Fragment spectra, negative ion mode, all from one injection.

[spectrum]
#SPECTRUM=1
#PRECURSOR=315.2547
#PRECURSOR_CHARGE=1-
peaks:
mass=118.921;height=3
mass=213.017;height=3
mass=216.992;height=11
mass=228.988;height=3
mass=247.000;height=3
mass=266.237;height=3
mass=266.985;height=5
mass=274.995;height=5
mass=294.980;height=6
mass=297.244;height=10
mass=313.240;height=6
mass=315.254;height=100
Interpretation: Tentative composition C18H35O4-. Retention 2.1 min.

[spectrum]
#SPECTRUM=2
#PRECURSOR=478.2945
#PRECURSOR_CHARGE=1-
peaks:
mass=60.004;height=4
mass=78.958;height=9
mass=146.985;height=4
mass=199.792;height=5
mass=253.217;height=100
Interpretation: Tentative composition C23H45NO7P-. Retention 2.4 min.
Annotated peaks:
- m/z 253.217 C16H29O2-

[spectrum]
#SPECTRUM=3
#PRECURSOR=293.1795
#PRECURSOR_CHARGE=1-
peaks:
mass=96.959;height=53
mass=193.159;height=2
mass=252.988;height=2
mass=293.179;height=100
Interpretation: C14H29O4S-; most likely C14H30O4S as [M-H]-. No structure assigned. Retention 2.4 min.

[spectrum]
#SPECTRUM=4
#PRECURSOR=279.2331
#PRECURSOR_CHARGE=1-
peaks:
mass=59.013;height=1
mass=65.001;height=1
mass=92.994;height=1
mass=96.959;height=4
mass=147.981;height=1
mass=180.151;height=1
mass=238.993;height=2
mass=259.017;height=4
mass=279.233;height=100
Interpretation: Tentative composition C18H31O2-. Retention 2.5 min.

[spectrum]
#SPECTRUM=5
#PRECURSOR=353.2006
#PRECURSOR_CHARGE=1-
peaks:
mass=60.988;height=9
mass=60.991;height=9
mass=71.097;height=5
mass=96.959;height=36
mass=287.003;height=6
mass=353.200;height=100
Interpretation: Ion formula C16H33O6S-; adduct and structure open. This ion alone may not settle the call. Retention 2.8 min.

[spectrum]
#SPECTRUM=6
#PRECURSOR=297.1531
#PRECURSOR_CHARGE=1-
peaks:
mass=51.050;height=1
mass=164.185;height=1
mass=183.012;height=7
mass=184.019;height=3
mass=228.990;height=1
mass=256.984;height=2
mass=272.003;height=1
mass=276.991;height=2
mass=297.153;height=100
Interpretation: Tentative composition C16H25O3S-. A better scan would help confirm this. Retention 1.9 min.

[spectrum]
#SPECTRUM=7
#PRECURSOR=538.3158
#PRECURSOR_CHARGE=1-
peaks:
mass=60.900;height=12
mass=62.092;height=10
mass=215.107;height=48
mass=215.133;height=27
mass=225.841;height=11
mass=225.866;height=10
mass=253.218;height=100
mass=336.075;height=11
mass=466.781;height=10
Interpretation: Tentatively the lipid LPC 16:1 (C24H48NO7P, [M+HCOO]-). Retention 2.5 min.
Annotated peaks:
- m/z 215.107 C7H20O5P-
- m/z 215.133 C14H17NO-•
- m/z 253.218 C16H29O2-

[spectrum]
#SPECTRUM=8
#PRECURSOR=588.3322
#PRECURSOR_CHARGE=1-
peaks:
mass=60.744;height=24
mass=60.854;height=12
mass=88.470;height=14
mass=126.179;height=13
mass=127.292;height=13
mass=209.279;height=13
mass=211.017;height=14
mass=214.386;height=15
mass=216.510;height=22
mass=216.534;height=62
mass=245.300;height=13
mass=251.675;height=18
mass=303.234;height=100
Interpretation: Likely the lipid LPC 20:4 (C28H50NO7P, [M+HCOO]-). Some main peaks are unassigned, so the spectrum may be mixed. Retention 2.2 min.

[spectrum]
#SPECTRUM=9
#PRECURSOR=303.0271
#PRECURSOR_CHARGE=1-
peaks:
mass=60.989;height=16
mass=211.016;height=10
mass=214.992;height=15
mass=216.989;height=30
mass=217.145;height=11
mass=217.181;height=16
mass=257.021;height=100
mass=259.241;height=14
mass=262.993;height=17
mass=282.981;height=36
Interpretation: Likely inorganic or metal-containing ion. A better scan would help confirm this. Retention 2.2 min.

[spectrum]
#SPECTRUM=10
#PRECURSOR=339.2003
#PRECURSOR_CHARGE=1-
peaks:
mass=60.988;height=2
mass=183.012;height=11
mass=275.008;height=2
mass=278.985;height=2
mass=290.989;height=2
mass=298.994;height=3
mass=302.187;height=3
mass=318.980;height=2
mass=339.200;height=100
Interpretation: Tentative composition C19H31O3S-. A better scan would help confirm this. Retention 2.1 min.

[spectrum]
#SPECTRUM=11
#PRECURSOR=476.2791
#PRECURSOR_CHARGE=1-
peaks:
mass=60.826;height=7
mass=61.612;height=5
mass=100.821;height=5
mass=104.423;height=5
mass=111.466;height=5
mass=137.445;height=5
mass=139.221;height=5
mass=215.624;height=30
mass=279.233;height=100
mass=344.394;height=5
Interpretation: Tentative composition C23H43NO7P-. A better scan would help confirm this. Retention 2.5 min.

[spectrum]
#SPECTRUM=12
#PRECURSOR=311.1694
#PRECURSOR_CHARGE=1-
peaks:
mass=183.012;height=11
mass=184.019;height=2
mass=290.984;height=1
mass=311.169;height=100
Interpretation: Ion formula C17H27O3S-; adduct and structure open. Retention 2.0 min.

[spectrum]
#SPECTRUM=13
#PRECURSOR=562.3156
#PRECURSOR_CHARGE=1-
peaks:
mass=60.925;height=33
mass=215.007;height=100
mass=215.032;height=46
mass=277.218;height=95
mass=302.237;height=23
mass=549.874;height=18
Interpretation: Tentatively the lipid LPC 18:3 (C26H48NO7P, [M+HCOO]-). Retention 2.2 min.
Annotated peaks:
- m/z 215.032 C5H12O7P-
- m/z 277.218 C18H29O2-

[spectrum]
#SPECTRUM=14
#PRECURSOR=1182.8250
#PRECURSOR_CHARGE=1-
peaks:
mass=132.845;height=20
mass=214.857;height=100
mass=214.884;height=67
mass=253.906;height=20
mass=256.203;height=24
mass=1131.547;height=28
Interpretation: Tentative composition C62H108N11O11-. This ion alone may not settle the call. Some main peaks are unassigned, so the spectrum may be mixed. Retention 2.4 min.

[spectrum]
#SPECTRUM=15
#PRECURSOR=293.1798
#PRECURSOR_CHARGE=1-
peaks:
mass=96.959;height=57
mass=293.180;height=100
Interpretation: Ion formula C14H29O4S-; adduct and structure open. A better scan would help confirm this. Retention 2.0 min.

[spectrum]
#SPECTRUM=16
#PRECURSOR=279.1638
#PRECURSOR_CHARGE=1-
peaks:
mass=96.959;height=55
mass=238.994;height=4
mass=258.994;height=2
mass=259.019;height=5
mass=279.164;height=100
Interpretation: C13H27O4S-; most likely C13H28O4S as [M-H]-. No structure assigned. Retention 2.0 min.

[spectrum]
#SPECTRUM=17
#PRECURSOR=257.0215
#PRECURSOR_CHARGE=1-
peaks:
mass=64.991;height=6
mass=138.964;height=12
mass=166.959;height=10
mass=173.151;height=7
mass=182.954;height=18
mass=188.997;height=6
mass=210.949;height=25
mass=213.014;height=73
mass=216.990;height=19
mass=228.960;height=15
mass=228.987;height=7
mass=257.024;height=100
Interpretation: Likely nickel adduct ion: NiC6H16N2O3Cl-. Retention 2.4 min.

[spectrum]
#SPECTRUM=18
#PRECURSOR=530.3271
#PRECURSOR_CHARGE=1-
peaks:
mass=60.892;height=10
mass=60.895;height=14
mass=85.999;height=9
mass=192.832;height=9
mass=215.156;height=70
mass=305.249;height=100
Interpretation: Tentative composition C27H49NO7P-. This ion alone may not settle the call. Retention 2.8 min.
Annotated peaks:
- m/z 305.249 C20H33O2-

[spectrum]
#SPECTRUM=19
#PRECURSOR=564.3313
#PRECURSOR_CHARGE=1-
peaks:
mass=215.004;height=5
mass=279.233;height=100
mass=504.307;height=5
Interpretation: C27H51NO9P-; most likely C26H50NO7P as [M+HCOO]-. No structure assigned. Class: Glycerophospholipids. Retention 2.5 min.
Annotated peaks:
- m/z 279.233 C18H31O2-

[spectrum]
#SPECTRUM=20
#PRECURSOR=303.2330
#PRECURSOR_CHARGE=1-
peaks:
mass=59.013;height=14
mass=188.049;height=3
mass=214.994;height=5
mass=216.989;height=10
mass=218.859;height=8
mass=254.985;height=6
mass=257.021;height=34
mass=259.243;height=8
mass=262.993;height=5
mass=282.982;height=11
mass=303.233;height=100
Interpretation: Ion formula C20H31O2-; adduct and structure open. Retention 2.5 min.

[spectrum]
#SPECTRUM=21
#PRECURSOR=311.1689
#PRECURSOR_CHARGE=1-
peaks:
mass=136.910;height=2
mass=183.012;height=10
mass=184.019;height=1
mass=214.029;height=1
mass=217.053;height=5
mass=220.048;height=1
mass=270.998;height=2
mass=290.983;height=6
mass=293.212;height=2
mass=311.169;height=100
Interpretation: C17H27O3S-; most likely C17H28O3S as [M-H]-. No structure assigned. Retention 2.8 min.

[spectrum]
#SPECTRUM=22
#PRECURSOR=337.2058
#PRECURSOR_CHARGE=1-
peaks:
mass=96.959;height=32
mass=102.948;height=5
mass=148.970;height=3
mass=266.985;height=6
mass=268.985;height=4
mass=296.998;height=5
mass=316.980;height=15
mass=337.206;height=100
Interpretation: Ion formula C16H33O5S-; adduct and structure open. Retention 2.0 min.

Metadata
Organism or sample type: Mus musculus
Mass spectrometer: Thermo Q Exactive HF-X Orbitrap
Preparation in this study: Flash-frozen liver crushed, extracted with water/methanol/MTBE with EquiSplash internal standard, reconstituted in IPA; RP C18 BEH LC, positive/negative switching, top 5 DDA on Q Exactive.
Method: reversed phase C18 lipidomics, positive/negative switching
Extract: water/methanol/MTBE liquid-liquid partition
Material: liver
Genotype: wild type
Strain: C57BL/6J
Study: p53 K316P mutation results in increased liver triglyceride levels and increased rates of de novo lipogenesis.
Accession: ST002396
